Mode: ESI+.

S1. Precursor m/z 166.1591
**vs [>70%]** 166.1591 [C11H20N+ (precursor)]
**m [10-30%]** 107.0856 [C8H11+ (C3H9N lost)]; 124.0867
**w [<10%]** 79.0545 [C6H7+ (C5H13N lost)]; 81.0701 [C6H9+ (C5H11N lost)]; 82.0656 [C5H8N+ (C6H12 lost)]; 83.0861 [C6H11+ (C5H9N lost)]; 84.0447; 87.0438; 93.0700 [C7H9+ (C4H11N lost)]; 95.0858 [C7H11+ (C4H9N lost)]; 96.0808 [C6H10N+ (C5H10 lost)]; 110.0599; 110.0966 [C7H12N+ (C4H8 lost)]; 120.0807; 121.1010; 124.0757; 124.1122 [C8H14N+ (C3H6 lost)]; 138.0911; 148.0755; 148.1213; 149.1324 [C11H17+ (NH3 lost)]
Call: Composition C11H20N+; not identified further. Elutes at 6.7 min.

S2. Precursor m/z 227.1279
**vs [>70%]** 163.1118 [C11H15O+ (CH2O2 + H2O lost)]; 227.1278 [C12H19O4+ (precursor)]
**s [30-70%]** 95.0855 [C7H11+]; 100.1121; 135.1168 [C10H15+ (C2H4O4 lost)]; 145.1012 [C11H13+ (CH6O4 lost)]
**m [10-30%]** 79.0544 [C6H7+]; 81.0701 [C6H9+]; 93.0699 [C7H9+]; 107.0855 [C8H11+]; 109.1012 [C8H13+]; 119.0855 [C9H11+]; 121.1012; 123.0804 [C8H11O+]; 133.1012 [C10H13+ (C2H6O4 lost)]; 151.1118 [C10H15O+ (C2H4O3 lost)]; 173.1327; 181.1223 [C11H17O2+ (CH2O2 lost)]; 209.1174 [C12H17O3+ (H2O lost)]; 209.1651
**w [<10%]** 99.0440 [C5H7O2+]; 191.1432
Call: Ion C12H19O4+, likely [M+H]+ of C12H18O4; structure open. Elutes at 6.7 min.

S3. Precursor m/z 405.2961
**vs [>70%]** 140.1070 [C8H14NO+]
**s [30-70%]** 158.1176 [C8H16NO2+]; 328.2120 [C17H30NO5+ (C3H11NO lost)]
**m [10-30%]** 154.1227 [C9H16NO+]; 172.1332 [C9H18NO2+]; 292.1906 [C17H26NO3+]; 310.2015 [C17H28NO4+ (C3H13NO2 lost)]
**w [<10%]** 95.0855 [C7H11+]; 97.1012 [C7H13+]; 123.0804; 170.1172; 373.1788
Call: Ion C20H41N2O6+, likely [M+NH4]+ of C20H37NO6; structure open. Elutes at 6.7 min.

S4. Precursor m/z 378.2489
**vs [>70%]** 183.1017 [C10H15O3+]
**s [30-70%]** 165.0912 [C10H13O2+]
**m [10-30%]** 123.0805 [C8H11O+]; 147.0806 [C10H11O+]
**w [<10%]** 85.0649; 93.0700 [C7H9+]; 95.0493; 95.0855 [C7H11+]; 97.0648; 99.0441; 105.0701; 117.0910; 119.0855; 125.0600; 137.0962 [C9H13O+]; 151.0757; 167.1068; 169.0859; 179.1281 [C8H19O4+]; 193.1430 [C9H21O4+]
Call: Ion C18H36NO7+, likely [M+NH4]+ of C18H32O7; structure open. Elutes at 6.7 min.

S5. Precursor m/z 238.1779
**vs [>70%]** 103.0754 [C5H11O2+]; 238.1782 [C12H25NNaO2+ (precursor)]
**s [30-70%]** 89.0598
**m [10-30%]** 145.1224 [C8H17O2+ (C4H8NNa lost)]; 165.1122; 221.1749
**w [<10%]** 83.0857 [C6H11+]; 101.0961 [C6H13O+]; 133.0861; 138.0497; 142.1228 [C8H16NO+ (C4H9NaO lost)]; 147.1017; 160.1211; 167.9941; 220.1373
Call: Ion C12H25NNaO2+, likely [M+Na]+ of C12H25NO2; structure open. Another ion of the same compound would help confirm this. Elutes at 6.8 min.

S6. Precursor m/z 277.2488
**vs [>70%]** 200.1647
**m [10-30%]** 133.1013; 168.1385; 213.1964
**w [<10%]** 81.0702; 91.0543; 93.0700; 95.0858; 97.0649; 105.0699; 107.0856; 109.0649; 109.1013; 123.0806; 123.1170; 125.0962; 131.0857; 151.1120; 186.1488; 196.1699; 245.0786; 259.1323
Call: Formula candidates: C14H33N2O3+ (score 0.35, explains 81%). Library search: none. Elutes at 6.9 min.

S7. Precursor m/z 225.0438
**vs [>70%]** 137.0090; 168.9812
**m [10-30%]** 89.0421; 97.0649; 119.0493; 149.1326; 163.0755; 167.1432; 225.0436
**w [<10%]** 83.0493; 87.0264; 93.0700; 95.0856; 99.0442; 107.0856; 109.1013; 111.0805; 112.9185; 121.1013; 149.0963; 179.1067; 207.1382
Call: Precursor loses C4H8 to 168.9812. Small ions: 99.0442 C5H7O2+, 97.0649 C6H9O+, 93.0700 C7H9+, 83.0493 C5H7O+. Formula candidates: C8H9N4O2S+ (score 0.10, explains 55%). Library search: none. Elutes at 6.9 min.

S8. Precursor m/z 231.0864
**vs [>70%]** 157.0497 [C7H9O4+ (C3H6O2 lost)]
**s [30-70%]** 133.0496 [C5H9O4+ (C5H6O2 lost)]
**m [10-30%]** 105.0183 [C3H5O4+]; 129.0183 [C5H5O4+]; 139.0027
**w [<10%]** 87.0078 [C3H3O3+]; 99.0264; 111.0077 [C5H3O3+]; 115.0390 [C5H7O3+]; 121.1013; 155.0890; 157.0142 [C6H5O5+ (C4H10O lost)]; 178.1308; 196.1415
Call: Ion C10H15O6+, likely [M+H]+ of C10H14O6; structure open. Elutes at 7.0 min.
Ranked candidates: 5-ethoxy-3-ethoxycarbonyl-3-hydroxy-5-oxopentanoic acid, CCOC(=O)CC(O)(CC(=O)O)C(=O)OCC as [M+H-H2O]+, p=0.07 | CCOC(=O)CC(=O)CC(=O)C(=O)OCC as [M+H]+ (in silico), p=0.06 | CCOC(=O)CC(O)(CC(=O)OCC)C(=O)O as [M+H-H2O]+, p=0.05 | other, p=0.82

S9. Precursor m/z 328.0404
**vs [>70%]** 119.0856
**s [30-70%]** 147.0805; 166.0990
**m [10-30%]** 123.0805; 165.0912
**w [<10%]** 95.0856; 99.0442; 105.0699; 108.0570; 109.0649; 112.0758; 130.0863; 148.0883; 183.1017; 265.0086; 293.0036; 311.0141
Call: Small ions: 123.0805 C8H11O+, 119.0856 C9H11+, 112.0758 C6H10NO+, 105.0699 C8H9+. Formula candidates: C14H15ClNO4S+ (score 0.39, explains 100%). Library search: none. Elutes at 7.0 min.

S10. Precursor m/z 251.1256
**vs [>70%]** 251.1258 [C12H20NaO4+ (precursor)]
**m [10-30%]** 97.0050; 149.0962 [C10H13O+]; 175.1120 [C12H15O+ (H5NaO3 lost)]; 207.1381; 215.1433; 233.1535
**w [<10%]** 83.0493 [C5H7O+]; 99.0442 [C5H7O2+]; 105.0700 [C8H9+]; 107.0856 [C8H11+]; 109.0650 [C7H9O+]; 123.0805 [C8H11O+]; 133.1012 [C10H13+]; 145.1013 [C11H13+]; 147.1170 [C11H15+]; 151.1119 [C10H15O+]; 157.1013 [C12H13+ (H7NaO4 lost)]; 173.1327; 191.1433; 193.1225 [C12H17O2+ (H3NaO2 lost)]; 233.1182
Call: Ion C12H20NaO4+, likely [M+Na]+ of C12H20O4; structure open. Elutes at 7.0 min.

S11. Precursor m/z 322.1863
**vs [>70%]** 157.0498 [C7H9O4+]
**m [10-30%]** 101.0599 [C5H9O2+]; 113.0597 [C6H9O2+]; 115.0755 [C6H11O2+]; 203.0917 [C9H15O5+]
**w [<10%]** 85.0650; 95.0493; 97.0649 [C6H9O+]; 99.0444 [C5H7O2+]; 105.0185; 107.0855; 109.0650; 109.1013; 111.0804; 119.0858; 129.0184 [C5H5O4+]; 133.0498 [C5H9O4+]; 133.1012 [C10H13+]; 150.1277; 173.1175 [C9H17O3+]; 185.1178; 229.1438 [C12H21O4+ (C2H7NO3 lost)]
Call: Tentative composition C14H28NO7+. Elutes at 7.0 min.

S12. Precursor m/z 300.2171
**vs [>70%]** 99.0442 [C5H7O2+]; 171.0208; 283.1541
**s [30-70%]** 83.0494 [C5H7O+]; 109.0649 [C7H9O+]; 111.0442 [C6H7O2+]; 130.1592; 159.1170 [C12H15+]; 219.1381 [C14H19O2+ (C2H11NO2 lost)]; 237.1488 [C14H21O3+ (C2H9NO lost)]; 265.1437
**m [10-30%]** 81.0701 [C6H9+]; 95.0856 [C7H11+]; 107.0856 [C8H11+]; 119.0857 [C9H11+]; 121.1013; 123.0805 [C8H11O+]; 128.1435; 169.0862 [C9H13O3+]; 205.1223 [C13H17O2+ (C3H13NO2 lost)]; 221.1176; 247.1334
Call: Tentative composition C16H30NO4+. This scan alone may not settle the call. Elutes at 7.1 min.

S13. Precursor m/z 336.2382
**vs [>70%]** 113.0598 [C6H9O2+]; 218.1177
**m [10-30%]** 95.0493 [C6H7O+]; 101.0599 [C5H9O2+]; 109.0647 [C7H9O+]; 111.0806 [C7H11O+]; 131.0705 [C6H11O3+]; 139.0756 [C8H11O2+]; 157.0861 [C8H13O3+]; 163.1330 [C8H19O3+]; 215.1279
**w [<10%]** 85.0649 [C5H9O+]; 89.0598 [C4H9O2+]; 93.0700 [C7H9+]; 97.0647 [C6H9O+]; 107.0857 [C8H11+]; 153.0910 [C9H13O2+]; 155.1068 [C9H15O2+]; 190.0865; 203.0914; 273.1697 [C14H25O5+ (C2H9NO lost)]; 336.2336
Call: Tentative composition C16H34NO6+. Elutes at 7.1 min.

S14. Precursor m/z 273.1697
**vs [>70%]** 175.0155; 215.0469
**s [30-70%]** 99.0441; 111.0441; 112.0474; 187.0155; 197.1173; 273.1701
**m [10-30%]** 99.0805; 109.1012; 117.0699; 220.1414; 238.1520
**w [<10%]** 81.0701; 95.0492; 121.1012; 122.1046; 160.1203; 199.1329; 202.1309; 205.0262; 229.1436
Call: Tentative composition C14H25O5+. Another ion of the same compound would help confirm this. Some main peaks are unassigned, so the spectrum may be mixed. Elutes at 7.1 min.

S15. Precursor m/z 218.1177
**vs [>70%]** 218.1178 [C13H16NO2+ (precursor)]
**s [30-70%]** 190.0863 [C11H12NO2+ (C2H4 lost)]
**m [10-30%]** 144.0445 [C9H6NO+ (C4H10O lost)]; 162.0551 [C9H8NO2+ (C4H8 lost)]
**w [<10%]** 76.0396 [C2H6NO2+]; 86.0966; 119.0493; 146.1176; 147.0441 [C9H7O2+ (C4H9N lost)]; 147.0805 [C10H11O+ (C3H5NO lost)]; 172.1223; 183.1020; 188.0705
Call: Ion C13H16NO2+, likely [M+H]+ of C13H15NO2; structure open. Elutes at 7.1 min.
Ranked candidates for C13H15NO2 [M+H]+: 2,4-diethoxyquinoline, CCOc1cc(OCC)c2ccccc2n1, p=0.22 | other, p=0.78

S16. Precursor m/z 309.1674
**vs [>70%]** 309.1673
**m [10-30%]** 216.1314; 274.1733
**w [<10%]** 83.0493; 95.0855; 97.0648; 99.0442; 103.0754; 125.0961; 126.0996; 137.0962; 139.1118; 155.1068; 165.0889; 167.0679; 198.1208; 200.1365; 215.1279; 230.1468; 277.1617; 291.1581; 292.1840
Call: Tentative composition C15H26NaO5+. The call may need more than this one scan. Elutes at 7.1 min.

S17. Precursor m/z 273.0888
**vs [>70%]** 175.0156 [C6H8O4P+ (C6H10O lost)]; 215.0469 [C9H12O4P+ (C3H6O lost)]
**s [30-70%]** 187.0156 [C7H8O4P+ (C5H10O lost)]
**m [10-30%]** 99.0805 [C6H11O+]; 117.0699 [C9H9+]
**w [<10%]** 81.0701; 95.0492 [C6H7O+]; 98.9842 [H4O4P+]; 99.0441; 107.0491; 111.0442; 112.0474; 115.0542 [C9H7+]; 197.0363; 197.1173; 205.0263 [C7H10O5P+ (C5H8 lost)]; 220.1413; 273.0886 [C12H18O5P+ (precursor)]
Call: Tentative composition C12H18O5P+. Elutes at 7.1 min.

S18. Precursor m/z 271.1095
**vs [>70%]** 215.0469 [C9H12O4P+ (C4H8 lost)]
**s [30-70%]** 271.1095 [C13H20O4P+ (precursor)]
**m [10-30%]** 187.0155 [C7H8O4P+ (C6H12 lost)]
**w [<10%]** 85.0649; 93.0698; 95.0856; 98.9842; 101.0597; 107.0856 [C8H11+]; 109.1013; 117.0699; 119.0856; 123.0804; 125.0961; 133.1010; 137.0963; 147.1168; 151.1118; 167.1068; 175.0155; 195.1381
Call: Ion C13H20O4P+, likely [M+H]+ of C13H19O4P; structure open. Elutes at 7.1 min.

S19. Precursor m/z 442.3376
**vs [>70%]** 117.0911 [C6H13O2+]
**s [30-70%]** 175.1331 [C9H19O3+]
**m [10-30%]** 99.0441 [C5H7O2+]; 115.0755 [C6H11O2+]; 233.1750 [C12H25O4+]; 425.3114 [C21H45O8+ (NH3 lost)]
**w [<10%]** 89.0598 [C4H9O2+ (*COC(C)CO)]; 99.0806 [C6H11O+]; 101.0962; 121.0754; 133.0861 [C6H13O3+]; 251.1856 [C12H27O5+]
Call: Likely PPG (7), CC(O)COC(C)COC(C)COC(C)COC(C)COC(C)COC(C)CO (C21H44O8, [M+NH4]+). Elutes at 7.2 min.
Ranked candidates for C21H44O8 [M+NH4]+: PPG (7), CC(O)COC(C)COC(C)COC(C)COC(C)COC(C)COC(C)CO, p=0.75 | CC(O)COCC(C)OCC(C)OCC(C)OCC(C)OCC(C)OCC(C)O, p=0.04 | other, p=0.21

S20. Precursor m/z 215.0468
**vs [>70%]** 175.0156 [C6H8O4P+ (C3H4 lost)]; 187.0155 [C7H8O4P+ (C2H4 lost)]
**s [30-70%]** 95.0856 [C7H11+]; 161.1326; 215.0469 [C9H12O4P+ (precursor)]
**m [10-30%]** 81.0701 [C6H9+]; 95.0492 [C6H7O+]; 96.0889; 107.0492 [C7H7O+]; 115.0542 [C9H7+ (H5O4P lost)]; 117.0699 [C9H9+ (H3PO4 lost)]; 119.0855 [C9H11+ (HO4P lost)]; 133.1013; 179.1431; 205.0264
**w [<10%]** 91.0543 [C7H7+]; 98.9841 [H4O4P+]; 105.0699 [C8H9+]; 109.1013; 135.1169; 162.1359; 173.0961
Call: Ion C9H12O4P+, likely [M+H]+ of C9H11O4P; structure open. Elutes at 7.2 min.

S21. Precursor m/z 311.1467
**vs [>70%]** 311.1470 [C14H24NaO6+ (precursor)]
**m [10-30%]** 123.0804 [C8H11O+]; 133.0285 [C8H5O2+]; 177.0549; 293.1740
**w [<10%]** 81.0702 [C6H9+]; 85.0650 [C5H9O+]; 93.0701 [C7H9+]; 95.0855 [C7H11+]; 97.0648 [C6H9O+]; 99.0442 [C5H7O2+]; 107.0857 [C8H11+]; 109.0652 [C7H9O+]; 109.1012 [C8H13+]; 111.0805 [C7H11O+]; 121.1015; 125.0961 [C8H13O+]; 149.0961 [C10H13O+]; 153.0913 [C9H13O2+]; 167.1068 [C10H15O2+]; 275.1262; 275.1636
Call: Tentative composition C14H24NaO6+. The call may need more than this one scan. Elutes at 7.2 min.

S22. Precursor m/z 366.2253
**vs [>70%]** 334.1993 [C17H29NNaO4+ (CH4O lost)]
**s [30-70%]** 366.2264 [C18H33NNaO5+ (precursor)]
**m [10-30%]** 194.1154 [C9H17NNaO2+]
**w [<10%]** 85.0635; 107.0839; 121.0995; 167.1070 [C10H15O2+]; 168.1102; 169.1124; 180.0996; 195.0991; 215.1275
Call: Tentative composition C18H33NNaO5+. Elutes at 7.2 min.

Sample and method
Source given for the study: environmental samples
Acquired on: Q Exactive
Study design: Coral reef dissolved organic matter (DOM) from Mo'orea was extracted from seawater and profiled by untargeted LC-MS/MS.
Material: seawater DOM (PPL extract)
Setting: coral reef, Mo'orea
Method: Q Exactive LC-MS/MS, PPL extract
Project: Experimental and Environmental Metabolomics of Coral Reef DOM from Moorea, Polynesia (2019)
